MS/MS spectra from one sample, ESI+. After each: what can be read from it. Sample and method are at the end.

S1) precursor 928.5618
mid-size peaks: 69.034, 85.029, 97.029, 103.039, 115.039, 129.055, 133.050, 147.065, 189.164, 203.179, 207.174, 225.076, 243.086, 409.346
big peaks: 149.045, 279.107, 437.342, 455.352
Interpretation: Main product ions: 455.352 C30H47O3+, 437.342 C30H45O2+, 279.107 C11H19O8+, 149.045 C5H9O5+. Likely formula C48H78O16 ([M+NH4]+, ion C48H82NO16+). RT = 7.1 min

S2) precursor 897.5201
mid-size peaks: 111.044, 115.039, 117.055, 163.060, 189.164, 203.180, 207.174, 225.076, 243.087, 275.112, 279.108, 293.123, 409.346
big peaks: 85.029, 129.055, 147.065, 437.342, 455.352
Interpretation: Tentatively CC1OC(OC2C(O)C(C)OC(OC3C(OC4CCC5(C)C(CCC6(C)C5CC=C5C7CC(C)(C)CCC7(C(=O)O)CCC56C)C4(C)CO)OCC(O)C3O)C2O)C(O)C(O)C1O or a related isomer (C47H76O16, [M+H]+). Class: Prenol lipids. RT = 7.2 min.
Structure candidates for C47H76O16 [M+H]+, most likely first: CC1OC(OC2C(O)C(C)OC(OC3C(OC4CCC5(C)C(CCC6(C)C5CC=C5C7CC(C)(C)CCC7(C(=O)O)CCC56C)C4(C)CO)OCC(O)C3O)C2O)C(O)C(O)C1O: 24%; something else: 76%

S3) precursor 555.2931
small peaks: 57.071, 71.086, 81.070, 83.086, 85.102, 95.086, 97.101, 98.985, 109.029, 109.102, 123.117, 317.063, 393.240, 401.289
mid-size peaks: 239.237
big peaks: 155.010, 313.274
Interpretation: Fragment formulas: 313.274 C19H37O3+, 239.237 C16H31O+, 155.010 C3H8O5P+. Likely the lipid LPI 16:0 (C25H49O12P, [M+H-H2O]+). RT = 7.3 min

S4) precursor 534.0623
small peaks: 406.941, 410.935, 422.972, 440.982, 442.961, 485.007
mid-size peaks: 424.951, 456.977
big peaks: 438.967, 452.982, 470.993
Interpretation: Likely inorganic or metal-containing ion. RT = 7.4 min

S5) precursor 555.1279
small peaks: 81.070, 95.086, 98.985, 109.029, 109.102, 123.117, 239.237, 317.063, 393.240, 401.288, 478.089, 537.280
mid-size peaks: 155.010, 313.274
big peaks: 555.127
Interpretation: Best ion formula, uncertain: C31H23O10+. A better scan would help confirm this. RT = 7.5 min

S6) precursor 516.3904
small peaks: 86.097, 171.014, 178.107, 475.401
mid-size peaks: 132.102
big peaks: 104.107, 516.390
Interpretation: Tentatively LDGCC 18:1, CCCCCCCCC=CCCCCCCCC(=O)OCC(O)COC(OCC[N+](C)(C)C)C(=O)[O-] or a related isomer (C28H53NO7, [M+H]+). RT = 7.5 min.
Structure candidates for C28H53NO7 [M+H]+, most likely first: LDGCC 18:1, CCCCCCCCC=CCCCCCCCC(=O)OCC(O)COC(OCC[N+](C)(C)C)C(=O)[O-]: 63%; something else: 37%

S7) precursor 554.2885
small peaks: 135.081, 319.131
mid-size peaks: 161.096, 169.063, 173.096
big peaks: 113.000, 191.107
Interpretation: Fragment formulas: 191.107 C12H15O2+, 169.063 C5H14O4P+, 113.000 CH6O4P+. Best ion formula, uncertain: C28H45NO8P+. RT = 7.8 min

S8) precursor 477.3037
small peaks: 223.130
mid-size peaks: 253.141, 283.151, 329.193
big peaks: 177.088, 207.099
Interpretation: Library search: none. No confident formula. RT = 7.8 min

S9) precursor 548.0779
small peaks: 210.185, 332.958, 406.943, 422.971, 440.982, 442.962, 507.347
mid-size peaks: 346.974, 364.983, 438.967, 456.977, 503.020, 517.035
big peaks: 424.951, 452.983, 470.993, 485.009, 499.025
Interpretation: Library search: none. No confident formula. Precursor loses CH5N to 517.035, C2H7N to 503.020. RT = 7.9 min

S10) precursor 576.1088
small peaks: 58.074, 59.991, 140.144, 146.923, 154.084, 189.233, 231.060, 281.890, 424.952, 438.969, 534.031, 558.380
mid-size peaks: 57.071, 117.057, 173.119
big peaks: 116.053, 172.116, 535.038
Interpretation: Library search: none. No confident formula. Small ions: 140.144 C9H18N+, 57.071 C4H9+. RT = 7.9 min

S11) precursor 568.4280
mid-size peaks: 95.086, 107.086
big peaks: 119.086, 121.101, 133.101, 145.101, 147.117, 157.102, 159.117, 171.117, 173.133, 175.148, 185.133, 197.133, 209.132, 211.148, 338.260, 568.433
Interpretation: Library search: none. Tentative formulas, best first: C36H59NO2P+ 0.14. Small ions: 173.133 C13H17+, 171.117 C13H15+, 159.117 C12H15+, 157.102 C12H13+, 145.101 C11H13+, 133.101 C10H13+, 121.101 C9H13+, 119.086 C9H11+. RT = 7.9 min

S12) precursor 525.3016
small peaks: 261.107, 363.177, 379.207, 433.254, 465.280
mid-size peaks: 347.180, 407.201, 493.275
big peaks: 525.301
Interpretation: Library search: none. Tentative formulas, best first: C23H45N2O11+ 0.32. Precursor loses CH4O to 493.275, C2H4O2 to 465.280. RT = 7.9 min

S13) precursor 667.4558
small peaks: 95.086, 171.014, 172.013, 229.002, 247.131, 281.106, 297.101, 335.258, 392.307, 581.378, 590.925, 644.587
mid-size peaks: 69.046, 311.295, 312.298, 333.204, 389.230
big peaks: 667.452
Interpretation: Best ion formula, uncertain: C39H64NaO7+. A better scan would help confirm this. RT = 8.0 min

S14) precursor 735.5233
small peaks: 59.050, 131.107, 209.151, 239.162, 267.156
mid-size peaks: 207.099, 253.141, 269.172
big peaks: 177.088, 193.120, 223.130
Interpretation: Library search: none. Tentative formulas, best first: C37H76NaO12+ 0.27. Small ions: 131.107 C7H15O2+. RT = 8.0 min

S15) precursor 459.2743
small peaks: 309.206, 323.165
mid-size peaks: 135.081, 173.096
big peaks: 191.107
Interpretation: Fragments: 309.206 C18H29O4+, 191.107 C12H15O2+, 173.096 C12H13O+, 135.081 C9H11O+. Likely CCCCOCCOCC(O)COc1ccc(C(C)(C)c2ccc(OCC3CO3)cc2)cc1 (C27H38O6, [M+H]+). Class: Benzene and substituted derivatives. RT = 8.1 min.
Structure candidates for C27H38O6 [M+H]+, most likely first: CCCCOCCOCC(O)COc1ccc(C(C)(C)c2ccc(OCC3CO3)cc2)cc1: 70%; something else: 30%

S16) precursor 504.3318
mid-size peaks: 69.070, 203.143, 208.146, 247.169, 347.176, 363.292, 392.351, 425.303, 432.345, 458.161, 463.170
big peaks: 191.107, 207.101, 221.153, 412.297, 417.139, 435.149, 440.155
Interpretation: Likely formula C29H42O6 ([M+NH4]+, ion C29H46NO6+). Class: Benzene and substituted derivatives. A better scan would help confirm this. RT = 8.1 min

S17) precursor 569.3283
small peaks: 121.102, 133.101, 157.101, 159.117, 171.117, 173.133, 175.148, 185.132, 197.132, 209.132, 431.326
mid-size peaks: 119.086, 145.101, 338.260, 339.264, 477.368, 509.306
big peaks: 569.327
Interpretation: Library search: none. No confident formula. Precursor loses C2H4O2 to 509.306. Small ions: 173.133 C13H17+, 171.117 C13H15+, 159.117 C12H15+, 157.101 C12H13+, 145.101 C11H13+, 133.101 C10H13+, 121.102 C9H13+, 119.086 C9H11+. RT = 8.3 min

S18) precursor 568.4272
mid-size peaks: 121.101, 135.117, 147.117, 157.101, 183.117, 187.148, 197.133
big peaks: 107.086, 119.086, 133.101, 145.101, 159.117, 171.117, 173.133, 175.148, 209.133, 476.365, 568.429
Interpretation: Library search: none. Tentative formulas, best first: C36H59NO2P+ 0.11. Small ions: 173.133 C13H17+, 171.117 C13H15+, 159.117 C12H15+, 157.101 C12H13+, 145.101 C11H13+, 133.101 C10H13+, 119.086 C9H11+, 107.086 C8H11+. RT = 8.4 min

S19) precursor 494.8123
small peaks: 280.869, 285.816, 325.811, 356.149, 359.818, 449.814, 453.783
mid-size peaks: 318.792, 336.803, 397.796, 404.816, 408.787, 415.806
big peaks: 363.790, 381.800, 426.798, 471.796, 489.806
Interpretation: Likely inorganic or metal-containing ion. RT = 8.4 min

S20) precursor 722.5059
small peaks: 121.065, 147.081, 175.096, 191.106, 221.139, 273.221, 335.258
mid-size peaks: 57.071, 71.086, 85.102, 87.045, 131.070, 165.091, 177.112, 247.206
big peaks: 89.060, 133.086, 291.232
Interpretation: Tentatively CCCCCCCCCc1ccc(OCCOCCOCCOCCOCCOCCOCCOCCOCCOCCOCCO)cc1 or a related isomer (C37H68O12, [M+NH4]+). Class: Phenol ethers. RT = 8.5 min.
Structure candidates for C37H68O12 [M+NH4]+, most likely first: CCCCCCCCCc1ccc(OCCOCCOCCOCCOCCOCCOCCOCCOCCOCCOCCO)cc1: 37%; CCCCCCC(C)(C)c1ccc(OCCOCCOCCOCCOCCOCCOCCOCCOCCOCCOCCO)cc1: 11%; CCC(C)CCC(CC)c1ccc(OCCOCCOCCOCCOCCOCCOCCOCCOCCOCCOCCO)cc1: 6%; something else: 46%

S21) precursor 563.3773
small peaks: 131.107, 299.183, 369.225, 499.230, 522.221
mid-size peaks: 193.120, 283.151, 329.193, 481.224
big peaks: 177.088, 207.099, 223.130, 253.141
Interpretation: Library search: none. Tentative formulas, best first: C27H56NaO10+ 0.32. RT = 8.5 min

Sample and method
Source: Anemone
Mass spectrometer: Orbitrap Fusion
Run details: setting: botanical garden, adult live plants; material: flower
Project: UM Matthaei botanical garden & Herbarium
